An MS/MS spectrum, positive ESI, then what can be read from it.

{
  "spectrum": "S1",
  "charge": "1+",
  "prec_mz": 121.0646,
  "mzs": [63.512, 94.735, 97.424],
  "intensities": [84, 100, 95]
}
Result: Tentative composition C8H9O+. May be an in-source fragment. Some main peaks are unassigned, so the spectrum may be mixed. The spectrum may be mixed. Elutes at 1166 s. Energy setting: 30.

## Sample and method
Acquired on: Thermo Scientific Q Exactive Plus
Repository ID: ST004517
